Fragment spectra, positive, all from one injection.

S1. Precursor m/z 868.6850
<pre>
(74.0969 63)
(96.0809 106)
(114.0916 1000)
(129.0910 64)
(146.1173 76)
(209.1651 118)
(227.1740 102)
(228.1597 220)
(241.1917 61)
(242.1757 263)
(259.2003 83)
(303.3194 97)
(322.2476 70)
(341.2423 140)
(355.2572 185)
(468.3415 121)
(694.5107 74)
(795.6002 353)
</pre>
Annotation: Fragments with one fitting formula: 129.0910 C7H13O2+, 114.0916 C6H12NO+, 96.0809 C6H10N+, 74.0969 C4H12N+. Formula: undetermined. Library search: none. RT 397 s.

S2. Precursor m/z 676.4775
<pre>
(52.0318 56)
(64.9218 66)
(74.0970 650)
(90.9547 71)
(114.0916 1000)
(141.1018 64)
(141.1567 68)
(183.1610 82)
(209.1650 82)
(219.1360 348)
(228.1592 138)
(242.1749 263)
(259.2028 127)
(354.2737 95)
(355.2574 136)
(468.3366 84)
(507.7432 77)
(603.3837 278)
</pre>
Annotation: Fragments with one fitting formula: 114.0916 C6H12NO+, 74.0970 C4H12N+. Formula: undetermined. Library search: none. RT 398 s.

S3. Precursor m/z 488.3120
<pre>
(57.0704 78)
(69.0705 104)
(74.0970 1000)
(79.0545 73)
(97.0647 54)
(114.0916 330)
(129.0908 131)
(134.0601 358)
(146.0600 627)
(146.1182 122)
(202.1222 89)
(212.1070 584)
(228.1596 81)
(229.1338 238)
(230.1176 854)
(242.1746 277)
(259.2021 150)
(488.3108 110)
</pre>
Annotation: Fragments with one fitting formula: 146.1182 C7H16NO2+, 146.0600 C9H8NO+, 114.0916 C6H12NO+, 97.0647 C6H9O+, 79.0545 C6H7+, 74.0970 C4H12N+, 69.0705 C5H9+, 57.0704 C4H9+. Formula: undetermined. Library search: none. RT 400 s.

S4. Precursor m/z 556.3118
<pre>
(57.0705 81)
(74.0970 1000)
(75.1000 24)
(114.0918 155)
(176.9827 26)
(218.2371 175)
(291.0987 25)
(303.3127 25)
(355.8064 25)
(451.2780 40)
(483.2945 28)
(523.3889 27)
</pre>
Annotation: Fragments with one fitting formula: 114.0918 C6H12NO+, 74.0970 C4H12N+, 57.0705 C4H9+. Formula: undetermined. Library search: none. RT 404 s.

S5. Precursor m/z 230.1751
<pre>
(57.0704 87) [C4H9+]
(69.0705 237) [C5H9+]
(79.0544 57) [C6H7+]
(81.0701 73) [C6H9+]
(85.0652 75) [C5H9O+]
(93.0700 73) [C7H9+]
(95.0855 61) [C7H11+]
(97.0651 120) [C6H9O+]
(107.0859 85) [C8H11+]
(114.0916 1000) [C6H12NO+]
(129.0906 71) [C7H13O2+]
(135.1168 363) [C10H15+ loss of C2H9NO3]
(146.1177 183) [C7H16NO2+ loss of C5H8O]
(152.1435 172) [C10H18N+ loss of C2H6O3]
(153.1273 241) [C10H17O+ loss of C2H7NO2]
(163.1113 69) [C11H15O+ loss of CH9NO2]
(170.1538 72) [C10H20NO+ loss of C2H4O2]
(198.1487 705) [C11H20NO2+ loss of CH4O]
</pre>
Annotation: C12H24NO3+; most likely C12H23NO3 as [M+H]+. No structure assigned. RT 404 s.

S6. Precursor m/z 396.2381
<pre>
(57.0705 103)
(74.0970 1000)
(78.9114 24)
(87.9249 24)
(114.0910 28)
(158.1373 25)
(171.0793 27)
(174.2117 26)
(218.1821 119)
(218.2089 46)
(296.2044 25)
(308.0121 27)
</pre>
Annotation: Fragments with one fitting formula: 74.0970 C4H12N+, 57.0705 C4H9+. Tentative formulas, best first: C21H34NO6+ 0.66. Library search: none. RT 406 s.

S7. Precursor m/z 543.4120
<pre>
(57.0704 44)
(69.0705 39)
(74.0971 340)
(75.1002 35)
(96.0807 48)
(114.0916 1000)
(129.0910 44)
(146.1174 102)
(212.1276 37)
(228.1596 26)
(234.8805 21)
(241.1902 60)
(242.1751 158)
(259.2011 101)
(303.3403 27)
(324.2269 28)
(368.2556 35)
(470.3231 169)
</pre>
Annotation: Fragments with one fitting formula: 146.1174 C7H16NO2+, 114.0916 C6H12NO+, 74.0971 C4H12N+. Formula: undetermined. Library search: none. RT 409 s.

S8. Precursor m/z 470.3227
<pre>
(57.0705 90) [C4H9+]
(69.0704 52) [C5H9+]
(74.0970 834) [C4H12N+]
(96.0813 53) [C6H10N+]
(113.1074 29)
(114.0916 1000) [C6H12NO+]
(129.0913 68) [C7H13O2+]
(146.1173 90) [C7H16NO2+]
(212.1284 22)
(230.9413 36)
(241.1908 49) [C13H25N2O2+]
(242.1751 144) [C13H24NO3+]
(255.1691 22)
(259.2013 81)
(470.3211 26) [C24H44N3O6+ precursor]
</pre>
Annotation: Ion formula probably C24H44N3O6+. RT 410 s.

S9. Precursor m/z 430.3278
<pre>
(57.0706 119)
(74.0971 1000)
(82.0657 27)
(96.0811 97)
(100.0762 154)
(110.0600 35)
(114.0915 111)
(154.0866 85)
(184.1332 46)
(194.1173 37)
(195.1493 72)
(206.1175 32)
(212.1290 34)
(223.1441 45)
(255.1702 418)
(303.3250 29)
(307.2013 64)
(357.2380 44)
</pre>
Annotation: Tentative formulas, best first: C22H44N3O5+ 0.58. If right, neutral C22H43N3O5, [M+H]+. Under C22H44N3O5+: fragments: 255.1702 C13H23N2O3+, 223.1441 C12H19N2O2+, 195.1493 C11H19N2O+, 184.1332 C10H18NO2+, 154.0866 C8H12NO2+, 114.0915 C6H12NO+, 100.0762 C5H10NO+, 96.0811 C6H10N+, 74.0971 C4H12N+, 57.0706 C4H9+. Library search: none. RT 412 s.

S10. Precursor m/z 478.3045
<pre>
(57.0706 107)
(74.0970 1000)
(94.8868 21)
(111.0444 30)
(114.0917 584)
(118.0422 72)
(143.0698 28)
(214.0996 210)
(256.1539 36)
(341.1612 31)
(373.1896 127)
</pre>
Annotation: Fragments with one fitting formula: 114.0917 C6H12NO+, 74.0970 C4H12N+. Formula: undetermined. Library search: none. RT 413 s.

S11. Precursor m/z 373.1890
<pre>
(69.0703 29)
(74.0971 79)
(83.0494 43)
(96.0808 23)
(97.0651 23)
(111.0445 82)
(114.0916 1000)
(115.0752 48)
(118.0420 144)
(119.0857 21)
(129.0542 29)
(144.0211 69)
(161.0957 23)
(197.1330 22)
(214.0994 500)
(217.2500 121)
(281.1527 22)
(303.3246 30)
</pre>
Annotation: Fragments with one fitting formula: 114.0916 C6H12NO+, 111.0445 C6H7O2+, 74.0971 C4H12N+. Formula: undetermined. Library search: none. RT 414 s.

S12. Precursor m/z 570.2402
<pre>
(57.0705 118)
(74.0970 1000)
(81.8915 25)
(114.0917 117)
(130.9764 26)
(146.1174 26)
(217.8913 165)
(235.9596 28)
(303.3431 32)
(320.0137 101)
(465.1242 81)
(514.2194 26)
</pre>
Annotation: Fragments with one fitting formula: 114.0917 C6H12NO+, 74.0970 C4H12N+, 57.0705 C4H9+. Formula: undetermined. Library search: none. RT 414 s.

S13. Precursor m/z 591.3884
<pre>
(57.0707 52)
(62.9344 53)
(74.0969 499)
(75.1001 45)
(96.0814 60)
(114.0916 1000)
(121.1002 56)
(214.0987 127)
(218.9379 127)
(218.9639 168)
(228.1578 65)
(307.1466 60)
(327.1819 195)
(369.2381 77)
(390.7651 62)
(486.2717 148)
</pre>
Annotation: Fragments with one fitting formula: 114.0916 C6H12NO+, 96.0814 C6H10N+, 74.0969 C4H12N+. Formula: undetermined. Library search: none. RT 414 s.

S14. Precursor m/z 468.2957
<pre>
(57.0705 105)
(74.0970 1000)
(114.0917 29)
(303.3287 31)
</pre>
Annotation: Tentative formulas, best first: C25H42NO7+ 0.73. Under C25H42NO7+: fragment formulas: 74.0970 C4H12N+, 57.0705 C4H9+. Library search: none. RT 416 s.

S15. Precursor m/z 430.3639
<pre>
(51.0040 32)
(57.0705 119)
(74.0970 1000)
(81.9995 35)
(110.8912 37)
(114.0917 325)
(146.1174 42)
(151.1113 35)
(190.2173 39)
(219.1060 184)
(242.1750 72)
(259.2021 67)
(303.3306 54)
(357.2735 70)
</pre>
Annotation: Tentative formulas, best first: C23H48N3O4+ 0.63. If right, neutral C23H47N3O4, [M+H]+. Under C23H48N3O4+: main product ions: 259.2021 C13H27N2O3+, 242.1750 C13H24NO3+, 146.1174 C7H16NO2+, 114.0917 C6H12NO+, 74.0970 C4H12N+, 57.0705 C4H9+. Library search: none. RT 419 s.

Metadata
Source given for the study: environmental samples
Acquired on: Q Exactive
Study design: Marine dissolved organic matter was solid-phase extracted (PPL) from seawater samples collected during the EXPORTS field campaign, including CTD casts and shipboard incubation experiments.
Sample: depth: 5m; time: start (T0); setting: shipboard incubation experiment; method: LC-MS/MS positive mode, Q Exactive; material: seawater dissolved organic matter (PPL extract)
Title: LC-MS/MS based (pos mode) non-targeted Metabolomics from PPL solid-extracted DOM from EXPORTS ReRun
